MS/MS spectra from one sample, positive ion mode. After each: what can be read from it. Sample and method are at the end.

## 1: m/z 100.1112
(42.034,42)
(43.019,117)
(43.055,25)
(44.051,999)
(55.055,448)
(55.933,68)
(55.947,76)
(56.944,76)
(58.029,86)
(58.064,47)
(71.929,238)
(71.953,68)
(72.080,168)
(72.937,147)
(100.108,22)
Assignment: Ion C6H14N+, likely [M+H]+ of C6H13N; structure open.

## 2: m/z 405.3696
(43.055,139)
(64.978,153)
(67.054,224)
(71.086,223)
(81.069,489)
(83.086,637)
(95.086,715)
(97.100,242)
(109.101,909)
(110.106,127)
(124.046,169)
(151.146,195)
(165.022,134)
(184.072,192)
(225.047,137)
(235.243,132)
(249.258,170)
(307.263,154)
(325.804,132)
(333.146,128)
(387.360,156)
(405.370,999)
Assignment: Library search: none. Ranked ion formulas (unconfirmed): C22H49N2O4+ (score 0.14, explains 56%). Losses from the precursor: H2O to 387.360. Low-mass fragments fit 109.101 C8H13+, 95.086 C7H11+, 83.086 C6H11+, 71.086 C5H11+, 67.054 C5H7+, 43.055 C3H7+.

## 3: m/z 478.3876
(44.051,43) [C2H6N+]
(46.066,999) [C2H8N+]
(47.070,52)
(57.071,40)
(60.083,82)
(85.065,22)
(86.097,134) [C5H12N+]
(93.068,40)
(97.097,30)
(110.104,39)
(162.089,20)
(221.151,25)
(263.092,34)
(342.288,21)
(383.824,22)
(433.301,22)
(442.368,66) [C29H48NO2+ (loss of 2 H2O)]
(446.363,22)
(450.195,25)
(460.385,33)
Assignment: Tentative composition C29H52NO4+.

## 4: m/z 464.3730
(46.066,999) [C2H8N+]
(57.071,358) [C4H9+]
(71.086,144) [C5H11+]
(83.085,94) [C6H11+]
(85.100,250) [C6H13+]
(95.085,209) [C7H11+]
(97.101,232) [C7H13+]
(109.101,86) [C8H13+]
(110.105,96)
(111.116,115) [C8H15+]
(139.075,86) [C8H11O2+]
(151.074,127) [C9H11O2+]
(165.050,83)
(167.070,89) [C9H11O3+]
(177.090,704) [C11H13O2+]
(178.093,414)
(400.361,144)
(404.358,104)
(418.369,158) [C27H48NO2+ (loss of CH2O2)]
(428.359,93)
(446.369,637)
(447.372,110)
Assignment: Tentative composition C28H50NO4+.

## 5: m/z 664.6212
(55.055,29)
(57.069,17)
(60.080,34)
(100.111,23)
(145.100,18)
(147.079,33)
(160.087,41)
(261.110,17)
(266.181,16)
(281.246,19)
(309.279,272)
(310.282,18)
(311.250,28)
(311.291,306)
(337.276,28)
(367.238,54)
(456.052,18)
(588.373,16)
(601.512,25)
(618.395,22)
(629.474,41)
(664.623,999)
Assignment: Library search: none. No confident formula. Low-mass fragments fit 100.111 C6H14N+, 60.080 C3H10N+, 57.069 C4H9+, 55.055 C4H7+.

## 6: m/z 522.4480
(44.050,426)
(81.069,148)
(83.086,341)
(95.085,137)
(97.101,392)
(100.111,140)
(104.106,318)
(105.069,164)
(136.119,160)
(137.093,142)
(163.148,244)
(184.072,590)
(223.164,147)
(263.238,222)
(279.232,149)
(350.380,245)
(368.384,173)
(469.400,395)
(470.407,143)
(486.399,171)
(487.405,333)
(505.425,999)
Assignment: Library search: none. No confident formula. Low-mass fragments fit 163.148 C12H19+, 104.106 C5H14NO+, 100.111 C6H14N+, 97.101 C7H13+, 95.085 C7H11+, 83.086 C6H11+, 81.069 C6H9+, 44.050 C2H6N+. Possible markers: 104.106 (choline).

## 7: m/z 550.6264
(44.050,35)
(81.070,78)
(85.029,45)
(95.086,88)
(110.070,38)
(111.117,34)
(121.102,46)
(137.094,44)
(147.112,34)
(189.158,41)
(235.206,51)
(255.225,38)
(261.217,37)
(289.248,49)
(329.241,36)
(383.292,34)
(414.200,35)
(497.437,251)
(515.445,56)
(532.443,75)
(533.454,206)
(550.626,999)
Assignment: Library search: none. No confident formula. Low-mass fragments fit 147.112 C6H15N2O2+, 121.102 C9H13+, 111.117 C8H15+, 95.086 C7H11+, 85.029 C4H5O2+, 81.070 C6H9+, 44.050 C2H6N+.

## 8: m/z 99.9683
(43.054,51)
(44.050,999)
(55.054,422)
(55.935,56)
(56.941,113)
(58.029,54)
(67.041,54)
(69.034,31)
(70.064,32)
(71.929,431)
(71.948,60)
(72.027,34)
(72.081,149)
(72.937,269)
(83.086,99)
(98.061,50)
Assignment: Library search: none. No confident formula.

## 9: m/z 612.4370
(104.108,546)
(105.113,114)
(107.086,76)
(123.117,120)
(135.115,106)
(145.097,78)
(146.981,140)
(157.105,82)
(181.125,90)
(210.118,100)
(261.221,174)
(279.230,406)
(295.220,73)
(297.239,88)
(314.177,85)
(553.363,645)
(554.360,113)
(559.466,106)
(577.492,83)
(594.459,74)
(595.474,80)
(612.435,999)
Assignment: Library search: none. No confident formula. Losses from the precursor: C3H9N to 553.363. Low-mass fragments fit 123.117 C9H15+, 107.086 C8H11+, 104.108 C5H14NO+. Possible markers: 104.108 (choline).

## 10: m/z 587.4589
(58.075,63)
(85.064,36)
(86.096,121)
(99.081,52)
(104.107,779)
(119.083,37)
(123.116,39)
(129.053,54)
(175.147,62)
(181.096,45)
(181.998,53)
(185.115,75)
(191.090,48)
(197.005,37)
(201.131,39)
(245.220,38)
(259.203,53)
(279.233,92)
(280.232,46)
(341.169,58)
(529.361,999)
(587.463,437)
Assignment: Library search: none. No confident formula. Low-mass fragments fit 104.107 C5H14NO+, 99.081 C6H11O+, 86.096 C5H12N+. Possible markers: 104.107 (choline).

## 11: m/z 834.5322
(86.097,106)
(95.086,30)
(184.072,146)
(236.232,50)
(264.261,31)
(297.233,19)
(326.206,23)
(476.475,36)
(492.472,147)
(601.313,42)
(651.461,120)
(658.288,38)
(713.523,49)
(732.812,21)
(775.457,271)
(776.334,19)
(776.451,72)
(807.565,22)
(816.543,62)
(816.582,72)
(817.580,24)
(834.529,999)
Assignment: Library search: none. No confident formula. Losses from the precursor: C3H9N to 775.457. Low-mass fragments fit 95.086 C7H11+, 86.097 C5H12N+.

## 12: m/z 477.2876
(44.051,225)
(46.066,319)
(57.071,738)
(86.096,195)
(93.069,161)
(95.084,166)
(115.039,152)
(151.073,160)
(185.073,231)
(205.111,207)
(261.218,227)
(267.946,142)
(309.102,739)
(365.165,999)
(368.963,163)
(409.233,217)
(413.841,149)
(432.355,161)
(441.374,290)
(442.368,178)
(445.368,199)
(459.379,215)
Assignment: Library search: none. No confident formula. Low-mass fragments fit 115.039 C5H7O3+, 86.096 C5H12N+, 57.071 C4H9+, 46.066 C2H8N+. Possible markers: 86.096 (leucine or isoleucine immonium).

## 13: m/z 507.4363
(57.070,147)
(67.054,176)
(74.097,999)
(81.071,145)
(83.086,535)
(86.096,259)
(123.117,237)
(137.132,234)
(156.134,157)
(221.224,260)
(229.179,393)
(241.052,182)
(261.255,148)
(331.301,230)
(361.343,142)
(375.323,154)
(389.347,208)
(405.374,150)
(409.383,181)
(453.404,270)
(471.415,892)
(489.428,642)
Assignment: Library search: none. Ranked ion formulas (unconfirmed): C27H59N2O6+ (score 0.25, explains 80%). Losses from the precursor: 2 H2O to 471.415, 3 H2O to 453.404. Low-mass fragments fit 123.117 C9H15+, 86.096 C5H12N+, 83.086 C6H11+, 81.071 C6H9+, 74.097 C4H12N+, 67.054 C5H7+, 57.070 C4H9+. Possible markers: 86.096 (leucine or isoleucine immonium).

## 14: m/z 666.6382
(60.080,14)
(133.101,14)
(184.073,20)
(311.294,538) [C20H39O2+]
(312.292,52)
(447.418,12)
(541.509,13)
(647.457,11)
(666.638,999) [precursor]
Assignment: Ion C42H84NO4+, likely [M]+ of C42H84NO4; structure open.
Candidates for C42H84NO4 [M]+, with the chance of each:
- 0.51 dimethylbis[2-(octadecanoyloxy)ethyl]azanium, CCCCCCCCCCCCCCCCCC(=O)OCC[N+](C)(C)CCOC(=O)CCCCCCCCCCCCCCCCC
- 0.49 none of these

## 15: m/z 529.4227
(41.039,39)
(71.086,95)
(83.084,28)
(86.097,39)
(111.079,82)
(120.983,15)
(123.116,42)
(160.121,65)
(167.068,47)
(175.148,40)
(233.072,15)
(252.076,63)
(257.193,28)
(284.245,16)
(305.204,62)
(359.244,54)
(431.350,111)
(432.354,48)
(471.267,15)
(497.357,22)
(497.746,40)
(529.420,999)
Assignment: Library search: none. Ranked ion formulas (unconfirmed): C29H57N2O6+ (score 0.10, explains 76%). Low-mass fragments fit 86.097 C5H12N+, 71.086 C5H11+, 41.039 C3H5+. Possible markers: 86.097 (leucine or isoleucine immonium).

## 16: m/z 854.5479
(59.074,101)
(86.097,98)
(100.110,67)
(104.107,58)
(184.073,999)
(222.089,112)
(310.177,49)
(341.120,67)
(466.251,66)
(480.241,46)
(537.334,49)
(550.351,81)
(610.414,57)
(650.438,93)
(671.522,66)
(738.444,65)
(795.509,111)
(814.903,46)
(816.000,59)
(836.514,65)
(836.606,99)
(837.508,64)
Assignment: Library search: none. No confident formula. Low-mass fragments fit 104.107 C5H14NO+, 86.097 C5H12N+.

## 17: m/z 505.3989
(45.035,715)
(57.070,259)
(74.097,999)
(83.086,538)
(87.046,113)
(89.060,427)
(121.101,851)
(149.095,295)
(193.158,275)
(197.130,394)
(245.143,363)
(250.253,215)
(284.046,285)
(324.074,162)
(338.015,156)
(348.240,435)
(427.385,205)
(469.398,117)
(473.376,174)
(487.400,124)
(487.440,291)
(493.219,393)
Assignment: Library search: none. No confident formula. Low-mass fragments fit 121.101 C9H13+, 89.060 C4H9O2+, 83.086 C6H11+, 74.097 C4H12N+, 57.070 C4H9+. Possible markers: 89.060 (polyethylene glycol unit).

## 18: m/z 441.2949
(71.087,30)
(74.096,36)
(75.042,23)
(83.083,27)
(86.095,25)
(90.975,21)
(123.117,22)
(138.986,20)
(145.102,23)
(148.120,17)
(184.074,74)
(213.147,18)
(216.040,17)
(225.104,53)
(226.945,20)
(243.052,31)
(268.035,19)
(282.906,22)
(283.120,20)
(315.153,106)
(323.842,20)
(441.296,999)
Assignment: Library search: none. No confident formula. Low-mass fragments fit 145.102 C11H13+, 123.117 C9H15+, 74.096 C4H12N+, 71.087 C5H11+.

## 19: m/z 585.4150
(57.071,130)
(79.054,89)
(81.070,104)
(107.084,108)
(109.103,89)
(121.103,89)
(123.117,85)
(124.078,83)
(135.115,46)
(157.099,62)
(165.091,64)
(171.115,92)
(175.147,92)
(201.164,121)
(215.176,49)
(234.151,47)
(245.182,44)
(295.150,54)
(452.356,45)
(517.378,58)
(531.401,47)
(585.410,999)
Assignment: Tentative composition C36H57O6+.

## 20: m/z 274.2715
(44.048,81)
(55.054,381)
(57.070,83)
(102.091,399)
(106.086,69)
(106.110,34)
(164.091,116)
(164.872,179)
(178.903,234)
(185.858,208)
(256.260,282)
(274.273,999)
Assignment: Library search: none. No confident formula. Losses from the precursor: H2O to 256.260. Low-mass fragments fit 57.070 C4H9+, 55.054 C4H7+.

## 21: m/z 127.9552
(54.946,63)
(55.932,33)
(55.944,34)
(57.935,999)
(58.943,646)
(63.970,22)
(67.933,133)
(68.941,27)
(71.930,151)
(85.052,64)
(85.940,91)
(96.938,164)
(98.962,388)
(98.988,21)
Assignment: Likely inorganic or metal-containing ion.

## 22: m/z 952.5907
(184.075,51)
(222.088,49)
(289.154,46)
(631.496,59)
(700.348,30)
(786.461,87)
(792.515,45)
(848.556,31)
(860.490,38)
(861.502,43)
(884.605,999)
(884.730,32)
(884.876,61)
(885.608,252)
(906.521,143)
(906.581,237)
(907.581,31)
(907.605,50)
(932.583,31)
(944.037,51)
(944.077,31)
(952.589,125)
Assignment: Tentative composition C51H87NO13P+.

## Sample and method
Sample origin: Homo sapiens
Mass spectrometer: 6545 Q-TOF LC/MS
Study: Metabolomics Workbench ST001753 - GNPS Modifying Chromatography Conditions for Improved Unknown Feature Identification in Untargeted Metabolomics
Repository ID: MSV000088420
